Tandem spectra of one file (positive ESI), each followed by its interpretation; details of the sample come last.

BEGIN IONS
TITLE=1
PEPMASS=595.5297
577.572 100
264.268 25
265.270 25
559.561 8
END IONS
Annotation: Tentative composition C37H71O5+. Much of the strong signal is not assigned to this ion. tR 8.0 min.

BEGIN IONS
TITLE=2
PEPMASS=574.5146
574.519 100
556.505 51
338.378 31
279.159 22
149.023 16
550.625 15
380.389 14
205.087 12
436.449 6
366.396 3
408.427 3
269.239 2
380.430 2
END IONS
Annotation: Mass differences fit H2O to 556.505. Ranked ion formulas (unconfirmed): C32H68N3O5+ (75% of fragment height). tR 7.8 min.

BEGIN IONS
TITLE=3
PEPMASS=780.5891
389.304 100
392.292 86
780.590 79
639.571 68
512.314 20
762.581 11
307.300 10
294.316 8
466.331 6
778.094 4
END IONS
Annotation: Mass differences fit H2O to 762.581, C2H8NO4P to 639.571. Main product ions: 762.581 C45H81NO6P+, 639.571 C43H75O3+, 512.314 C27H47NO6P+, 392.292 C20H43NO4P+, 389.304 C25H41O3+, 307.300 C21H39O+. A weak lead: PE O-40:5, C45H82NO7P, [M+H]+. Estimated probability 0.52. tR 7.6 min.

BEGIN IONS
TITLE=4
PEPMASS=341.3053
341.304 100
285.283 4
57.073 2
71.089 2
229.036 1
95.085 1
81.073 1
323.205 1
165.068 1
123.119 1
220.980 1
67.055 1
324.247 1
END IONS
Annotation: Assigned ions: 95.085 C7H11+, 67.055 C5H7+. Tentative composition C21H41O3+. tR 8.1 min.

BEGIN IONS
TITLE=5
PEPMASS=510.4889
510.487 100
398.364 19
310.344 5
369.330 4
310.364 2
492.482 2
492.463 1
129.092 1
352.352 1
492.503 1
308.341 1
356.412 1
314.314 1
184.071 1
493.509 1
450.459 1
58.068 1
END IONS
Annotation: Fragments: 398.364 C24H48NO3+, 129.092 C7H13O2+. Tentative composition C32H64NO3+. Estimated probability 0.76. tR 8.2 min.

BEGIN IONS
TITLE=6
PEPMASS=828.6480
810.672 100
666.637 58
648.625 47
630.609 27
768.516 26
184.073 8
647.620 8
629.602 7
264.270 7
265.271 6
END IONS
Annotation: Tentative composition C47H91NO8P+. This scan alone may not settle the call. Estimated probability 0.69. tR 7.7 min.

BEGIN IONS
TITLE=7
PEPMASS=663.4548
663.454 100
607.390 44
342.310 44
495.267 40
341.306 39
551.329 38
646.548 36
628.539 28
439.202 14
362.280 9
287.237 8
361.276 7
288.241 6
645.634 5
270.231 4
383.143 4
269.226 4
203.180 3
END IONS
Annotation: Mass differences fit C4H8 to 607.390. Main product ions: 607.390 C38H56O4P+, 551.329 C34H48O4P+, 495.267 C30H40O4P+. [M+H]+ of C42H63O4P; probably Tris(2,4-di-tert-butylphenyl)phosphate, CC(C)(C)c1ccc(OP(=O)(Oc2ccc(C(C)(C)C)cc2C(C)(C)C)Oc2ccc(C(C)(C)C)cc2C(C)(C)C)c(C(C)(C)C)c1 or a near isomer. tR 8.1 min.

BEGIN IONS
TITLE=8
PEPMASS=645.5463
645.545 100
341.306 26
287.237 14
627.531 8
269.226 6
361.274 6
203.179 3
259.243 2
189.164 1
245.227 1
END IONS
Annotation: Peaks explained: 627.531 C41H71O4+, 341.306 C21H41O3+, 287.237 C20H31O+. Tentative composition C41H73O5+. tR 8.1 min.

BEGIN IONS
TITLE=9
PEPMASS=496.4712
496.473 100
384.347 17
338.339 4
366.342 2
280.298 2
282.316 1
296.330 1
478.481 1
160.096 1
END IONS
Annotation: Ranked ion formulas (unconfirmed): C31H62NO3+ (60% of fragment height). Top candidate: [M+H]+ of C31H61NO3. Under C31H62NO3+: fragments: 384.347 C23H46NO3+, 296.330 C20H42N+, 282.316 C19H40N+, 280.298 C19H38N+. tR 7.9 min.

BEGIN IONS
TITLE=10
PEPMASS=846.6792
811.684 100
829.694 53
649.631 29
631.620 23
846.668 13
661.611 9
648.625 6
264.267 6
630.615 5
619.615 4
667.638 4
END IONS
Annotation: Ion formula C49H93NNaO8+; adduct and structure open. Another ion of the same compound would help confirm this. tR 8.2 min.

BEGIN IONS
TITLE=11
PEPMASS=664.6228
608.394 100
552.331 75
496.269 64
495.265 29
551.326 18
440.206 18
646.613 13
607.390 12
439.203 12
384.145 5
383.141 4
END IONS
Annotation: Mass differences fit H2O to 646.613. Tentative composition C42H82NO4+. Much of the strong signal is not assigned to this ion. tR 7.8 min.

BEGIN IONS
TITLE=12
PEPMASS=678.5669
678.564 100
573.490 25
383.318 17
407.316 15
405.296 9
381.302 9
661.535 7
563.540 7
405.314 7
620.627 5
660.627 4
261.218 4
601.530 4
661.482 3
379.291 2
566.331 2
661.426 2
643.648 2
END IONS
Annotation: Ion formula C41H76NO6+; adduct and structure open. This scan alone may not settle the call. Estimated probability 0.96. tR 8.2 min.

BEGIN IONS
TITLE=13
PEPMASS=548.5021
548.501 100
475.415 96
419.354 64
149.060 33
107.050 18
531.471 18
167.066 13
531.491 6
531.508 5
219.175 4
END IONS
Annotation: Fragment formulas: 475.415 C31H55O3+, 419.354 C27H47O3+, 149.060 C9H9O2+, 107.050 C7H7O+. [M+NH4]+ of C35H62O3; probably Irganox 1076, CCCCCCCCCCCCCCCCCCOC(=O)CCc1cc(C(C)(C)C)c(O)c(C(C)(C)C)c1 or a near isomer. Class: Fatty Acyls. Estimated probability 0.77. tR 8.2 min.
Possible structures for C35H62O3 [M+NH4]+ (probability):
- Irganox 1076, CCCCCCCCCCCCCCCCCCOC(=O)CCc1cc(C(C)(C)C)c(O)c(C(C)(C)C)c1 0.77
- octadecyl 3-(2,3-ditert-butyl-4-hydroxyphenyl)propanoate, CCCCCCCCCCCCCCCCCCOC(=O)CCc1ccc(O)c(C(C)(C)C)c1C(C)(C)C 0.03
- other 0.20

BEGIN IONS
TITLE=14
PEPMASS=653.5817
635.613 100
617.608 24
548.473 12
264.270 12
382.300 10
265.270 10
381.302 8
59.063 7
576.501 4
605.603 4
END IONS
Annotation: Tentative composition C39H77N2O5+. Another ion of the same compound would help confirm this. tR 8.0 min.

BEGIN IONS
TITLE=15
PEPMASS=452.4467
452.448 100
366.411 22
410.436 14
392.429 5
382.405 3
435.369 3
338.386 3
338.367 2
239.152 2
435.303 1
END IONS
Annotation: Mass differences fit C2H2O to 410.436. Main product ions: 410.436 C27H56NO+, 382.405 C25H52NO+, 366.411 C25H52N+. Tentative composition C29H58NO2+. Estimated probability 0.72. tR 7.8 min.

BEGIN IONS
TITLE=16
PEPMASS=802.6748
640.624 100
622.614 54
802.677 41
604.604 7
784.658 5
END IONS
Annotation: Mass differences fit C6H10O5 to 640.624, C6H12O6 to 622.614. Main product ions: 640.624 C40H82NO4+, 622.614 C40H80NO3+. Likely the lipid HexCer 40:0;O3 (C46H91NO9, [M+H]+). Estimated probability 0.80. tR 7.9 min.

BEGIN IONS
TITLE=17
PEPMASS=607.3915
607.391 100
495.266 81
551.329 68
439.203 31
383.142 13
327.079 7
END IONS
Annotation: Mass differences fit C4H8 to 551.329. Fragments: 551.329 C34H48O4P+, 495.266 C30H40O4P+. Likely formula C38H55O4P ([M+H]+, ion C38H56O4P+). Estimated probability 0.87. tR 7.6 min.
Possible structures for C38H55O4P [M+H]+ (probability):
- CC(C)(C)c1ccc(OP(=O)(Oc2ccc(C(C)(C)C)cc2C(C)(C)C)Oc2ccc(C(C)(C)C)cc2C(C)(C)C)cc1 (in silico) 0.16
- (2-tert-butylphenyl) bis(2,4-ditert-butylphenyl) phosphate, CC(C)(C)c1ccc(OP(=O)(Oc2ccccc2C(C)(C)C)Oc2ccc(C(C)(C)C)cc2C(C)(C)C)c(C(C)(C)C)c1 0.04
- other 0.80

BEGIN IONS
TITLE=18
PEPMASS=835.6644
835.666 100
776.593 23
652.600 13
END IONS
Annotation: Mass differences fit C3H9N to 776.593. [M+Na]+ of SM 42:2;O2, C47H93N2O6P. Estimated probability 0.95. tR 7.8 min.

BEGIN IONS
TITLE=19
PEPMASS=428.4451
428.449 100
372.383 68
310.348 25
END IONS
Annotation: Mass differences fit C4H8 to 372.383. Fragment formulas: 372.383 C23H50NO2+, 310.348 C21H44N+. Likely formula C27H58NO2 ([M]+, ion C27H58NO2+). Estimated probability 0.77. tR 8.0 min.

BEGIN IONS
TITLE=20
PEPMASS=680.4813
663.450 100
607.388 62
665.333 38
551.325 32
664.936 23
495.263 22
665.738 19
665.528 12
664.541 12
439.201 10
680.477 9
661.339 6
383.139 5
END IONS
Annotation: Fragment formulas: 663.450 C42H64O4P+, 607.388 C38H56O4P+, 551.325 C34H48O4P+. [M+NH4]+ of C42H63O4P; best candidate, uncertain: Tris(2,4-di-tert-butylphenyl)phosphate, CC(C)(C)c1ccc(OP(=O)(Oc2ccc(C(C)(C)C)cc2C(C)(C)C)Oc2ccc(C(C)(C)C)cc2C(C)(C)C)c(C(C)(C)C)c1. Class: Organic phosphoric acids and derivatives. Estimated probability 0.58. tR 7.6 min.
Possible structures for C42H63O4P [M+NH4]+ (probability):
- Tris(2,4-di-tert-butylphenyl)phosphate, CC(C)(C)c1ccc(OP(=O)(Oc2ccc(C(C)(C)C)cc2C(C)(C)C)Oc2ccc(C(C)(C)C)cc2C(C)(C)C)c(C(C)(C)C)c1 0.58
- tris(3,5-ditert-butylphenyl) phosphate, CC(C)(C)c1cc(OP(=O)(Oc2cc(C(C)(C)C)cc(C(C)(C)C)c2)Oc2cc(C(C)(C)C)cc(C(C)(C)C)c2)cc(C(C)(C)C)c1 0.04
- other 0.38

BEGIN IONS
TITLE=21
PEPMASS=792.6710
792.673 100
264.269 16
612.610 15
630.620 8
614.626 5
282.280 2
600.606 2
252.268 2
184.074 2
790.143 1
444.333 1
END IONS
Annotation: Mass differences fit C6H10O5 to 630.620, C6H12O6 to 612.610. Fragments: 612.610 C42H78NO+, 264.269 C18H34N+. Likely the lipid HexCer 42:2;O2 (C48H91NO8, [M+H-H2O]+). Estimated probability 0.78. tR 7.9 min.

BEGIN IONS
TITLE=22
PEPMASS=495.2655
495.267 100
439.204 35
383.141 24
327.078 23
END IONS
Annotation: Mass differences fit C4H8 to 439.204. [M+H]+ of C30H39O4P; best candidate, uncertain: tris(4-tert-butylphenyl) phosphate, CC(C)(C)c1ccc(OP(=O)(Oc2ccc(C(C)(C)C)cc2)Oc2ccc(C(C)(C)C)cc2)cc1. Class: Organic phosphoric acids and derivatives. Estimated probability 0.52. tR 7.6 min.
Possible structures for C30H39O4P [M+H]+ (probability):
- tris(4-tert-butylphenyl) phosphate, CC(C)(C)c1ccc(OP(=O)(Oc2ccc(C(C)(C)C)cc2)Oc2ccc(C(C)(C)C)cc2)cc1 0.52
- Tris(tert-butylphenyl) phosphate, CC(C)(C)c1ccccc1OP(=O)(Oc1ccccc1C(C)(C)C)Oc1ccccc1C(C)(C)C 0.09
- tris[4-(2-methylpropyl)phenyl] phosphate, CC(C)Cc1ccc(OP(=O)(Oc2ccc(CC(C)C)cc2)Oc2ccc(CC(C)C)cc2)cc1 0.06
- other 0.33

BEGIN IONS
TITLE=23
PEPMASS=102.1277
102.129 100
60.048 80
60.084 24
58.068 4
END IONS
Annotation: Tentative composition C6H16N+. tR 8.1 min.

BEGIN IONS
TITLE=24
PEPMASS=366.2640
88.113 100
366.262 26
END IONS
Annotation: Tentative composition C21H36NO4+. This scan alone may not settle the call. Estimated probability 0.84. tR 8.1 min.

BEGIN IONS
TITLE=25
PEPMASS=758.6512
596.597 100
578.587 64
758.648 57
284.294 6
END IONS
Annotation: Mass differences fit C6H10O5 to 596.597, C6H12O6 to 578.587. Assigned ions: 596.597 C38H78NO3+, 578.587 C38H76NO2+, 284.294 C18H38NO+. Likely the lipid HexCer 38:0;O2 (C44H87NO8, [M+H]+). Estimated probability 0.85. tR 7.6 min.

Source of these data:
Organism or sample type: Mus musculus
This injection: strain: C57BL/6; material: dorsal root ganglia; time: 24 weeks of age; treatment: control diet
Project: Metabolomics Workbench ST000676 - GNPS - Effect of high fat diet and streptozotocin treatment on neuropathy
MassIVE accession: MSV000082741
